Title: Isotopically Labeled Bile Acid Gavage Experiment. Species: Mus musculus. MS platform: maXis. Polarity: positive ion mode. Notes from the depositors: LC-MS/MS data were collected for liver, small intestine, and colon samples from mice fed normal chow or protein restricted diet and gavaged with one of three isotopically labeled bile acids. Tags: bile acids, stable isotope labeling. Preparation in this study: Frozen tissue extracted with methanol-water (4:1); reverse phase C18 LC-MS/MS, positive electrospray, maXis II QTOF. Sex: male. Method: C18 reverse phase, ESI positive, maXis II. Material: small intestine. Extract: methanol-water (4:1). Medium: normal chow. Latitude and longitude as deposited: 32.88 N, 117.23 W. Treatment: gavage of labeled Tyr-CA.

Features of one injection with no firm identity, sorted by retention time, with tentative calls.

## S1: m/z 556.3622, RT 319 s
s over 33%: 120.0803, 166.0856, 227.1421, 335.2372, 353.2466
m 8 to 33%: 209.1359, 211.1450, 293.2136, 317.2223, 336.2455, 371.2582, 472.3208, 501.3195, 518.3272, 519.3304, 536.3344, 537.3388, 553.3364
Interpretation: Likely Phe-CA, CC(CCC(=O)NC(Cc1ccccc1)C(=O)O)C1CCC2C3C(O)CC4CC(O)CCC4(C)C3CC(O)C12C or a close isomer (C33H49NO6, [M+H]+). Likely class: Steroids and steroid derivatives. This scan alone may not settle the call. (p = 0.90).
Peaks: 501.3195: C30H45O6+ (loss of C3H5N); 472.3208: C32H42NO2+ (loss of CH8O4); 371.2582: C24H35O3+; 353.2466: C24H33O2+; 335.2372: C24H31O+; 293.2136: C21H27N+•; 227.1421: C16H19O+; 166.0856: C9H12NO2+; 120.0803: C8H10N+

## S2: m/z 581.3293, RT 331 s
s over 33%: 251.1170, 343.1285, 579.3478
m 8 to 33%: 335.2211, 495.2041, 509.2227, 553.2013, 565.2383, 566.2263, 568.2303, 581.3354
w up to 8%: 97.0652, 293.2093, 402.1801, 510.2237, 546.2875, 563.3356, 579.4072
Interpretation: By mass alone: 97.0652 C6H9O+.

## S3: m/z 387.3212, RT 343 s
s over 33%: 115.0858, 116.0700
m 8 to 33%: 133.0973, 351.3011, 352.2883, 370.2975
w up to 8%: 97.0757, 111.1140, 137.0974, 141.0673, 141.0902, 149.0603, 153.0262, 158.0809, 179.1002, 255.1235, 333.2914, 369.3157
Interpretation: [M+H]+ of C21H42N2O4; a weak lead is 3-hydroxyhexadecanoyl ornithine, CCCCCCCCCCCCCC(O)CC(=O)NC(CCCN)C(=O)O or something close to it. Likely class: Carboxylic acids and derivatives. (p = 0.60).
Possible structures for C21H42N2O4 [M+H]+ (probability): 3-hydroxyhexadecanoyl ornithine, CCCCCCCCCCCCCC(O)CC(=O)NC(CCCN)C(=O)O, p=0.60; something else, p=0.40
Peaks: 351.3011: C21H39N2O2+ (loss of 2 H2O); 158.0809: C7H12NO3+; 133.0973: C5H13N2O2+; 116.0700: C5H10NO2+; 115.0858: C5H11N2O+; 97.0757: C5H9N2+

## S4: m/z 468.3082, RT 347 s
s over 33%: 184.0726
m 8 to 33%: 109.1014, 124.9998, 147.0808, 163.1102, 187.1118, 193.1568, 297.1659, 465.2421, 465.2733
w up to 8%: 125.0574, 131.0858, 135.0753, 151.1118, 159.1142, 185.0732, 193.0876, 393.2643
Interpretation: Ion formula probably C22H47NO7P+. Likely class: Glycerophospholipids. (p = 0.88).
Peaks: 187.1118: C13H15O+; 184.0726: C5H15NO4P+; 151.1118: C10H15O+; 147.0808: C10H11O+; 131.0858: C10H11+; 124.9998: C2H6O4P+; 109.1014: C8H13+

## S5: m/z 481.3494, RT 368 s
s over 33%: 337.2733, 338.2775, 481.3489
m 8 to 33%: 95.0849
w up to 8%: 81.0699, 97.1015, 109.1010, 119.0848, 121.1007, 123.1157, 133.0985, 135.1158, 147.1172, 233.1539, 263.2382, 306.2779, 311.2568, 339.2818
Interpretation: By mass alone: 95.0849 C7H11+, 81.0699 C6H9+.

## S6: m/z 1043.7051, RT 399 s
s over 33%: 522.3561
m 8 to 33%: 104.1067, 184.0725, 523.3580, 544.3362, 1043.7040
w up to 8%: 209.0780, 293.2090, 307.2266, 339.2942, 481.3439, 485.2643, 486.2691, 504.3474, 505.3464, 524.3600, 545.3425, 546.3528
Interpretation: Ion formula C52H105N2O14P2+; adduct and structure open. Much of the strong signal is not assigned to this ion.

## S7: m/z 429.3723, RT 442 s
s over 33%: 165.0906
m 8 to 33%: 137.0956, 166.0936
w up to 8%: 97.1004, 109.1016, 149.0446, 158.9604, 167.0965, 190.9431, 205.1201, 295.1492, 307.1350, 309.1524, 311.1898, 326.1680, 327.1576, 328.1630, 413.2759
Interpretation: Candidate ion formulas, none certain: C29H49O2+, score 0.57. Assuming C29H49O2+: fragment formulas: 165.0906 C10H13O2+, 137.0956 C9H13O+, 97.1004 C7H13+.

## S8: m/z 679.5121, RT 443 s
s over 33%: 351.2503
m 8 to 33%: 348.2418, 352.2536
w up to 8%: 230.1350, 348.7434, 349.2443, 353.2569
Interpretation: Tentatively the lipid MG 16:1 (C19H36O4, [2M+Na]+). This ion alone may not settle the call. (p = 0.63).
Peaks: 351.2503: C19H36NaO4+

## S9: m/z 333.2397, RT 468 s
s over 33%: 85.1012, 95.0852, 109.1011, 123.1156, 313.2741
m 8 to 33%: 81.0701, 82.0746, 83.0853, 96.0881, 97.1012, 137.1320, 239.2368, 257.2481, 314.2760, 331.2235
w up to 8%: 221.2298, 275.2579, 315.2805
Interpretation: By mass alone: 137.1320 C10H17+, 109.1011 C8H13+, 97.1012 C7H13+, 95.0852 C7H11+, 85.1012 C6H13+, 83.0853 C6H11+, 81.0701 C6H9+.

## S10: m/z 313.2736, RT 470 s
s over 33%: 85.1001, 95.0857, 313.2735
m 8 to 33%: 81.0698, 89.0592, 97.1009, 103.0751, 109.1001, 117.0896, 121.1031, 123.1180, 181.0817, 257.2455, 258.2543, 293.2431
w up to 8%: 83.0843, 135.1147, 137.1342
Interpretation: Probably MG 16:0, C19H38O4, as [M+H-H2O]+. This scan alone may not settle the call. (p = 0.70).
Peaks: 313.2735: precursor; 109.1001: C8H13+; 103.0751: C5H11O2+; 97.1009: C7H13+; 95.0857: C7H11+; 85.1001: C6H13+; 83.0843: C6H11+; 81.0698: C6H9+

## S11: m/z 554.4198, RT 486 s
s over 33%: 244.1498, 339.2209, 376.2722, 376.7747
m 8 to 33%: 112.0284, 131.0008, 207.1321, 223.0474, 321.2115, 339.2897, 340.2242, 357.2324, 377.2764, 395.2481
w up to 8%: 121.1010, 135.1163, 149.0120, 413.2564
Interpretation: By mass alone: 135.1163 C10H15+, 121.1010 C9H13+.

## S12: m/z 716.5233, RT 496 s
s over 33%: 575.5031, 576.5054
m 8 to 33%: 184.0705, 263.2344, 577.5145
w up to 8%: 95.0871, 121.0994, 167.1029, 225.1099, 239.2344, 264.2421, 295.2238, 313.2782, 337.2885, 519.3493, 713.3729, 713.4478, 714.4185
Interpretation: Ion formula C39H75NO8P+; adduct and structure open. Likely class: Glycerophospholipids. This scan alone may not settle the call. (p = 0.98).
Peaks: 575.5031: C37H67O4+

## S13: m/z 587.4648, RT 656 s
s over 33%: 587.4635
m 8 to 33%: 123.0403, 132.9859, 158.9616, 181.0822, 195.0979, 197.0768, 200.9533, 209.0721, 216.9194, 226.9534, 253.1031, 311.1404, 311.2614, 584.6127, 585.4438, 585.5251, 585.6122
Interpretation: Ion formula probably C35H64NaO5+. This spectrum alone may not be enough to confirm it.

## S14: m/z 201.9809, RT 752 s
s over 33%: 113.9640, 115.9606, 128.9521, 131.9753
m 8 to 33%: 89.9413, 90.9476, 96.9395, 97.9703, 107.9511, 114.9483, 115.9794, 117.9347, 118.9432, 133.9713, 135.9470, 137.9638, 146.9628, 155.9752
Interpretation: Reads as inorganic or metal-containing ion. (p = 0.80)
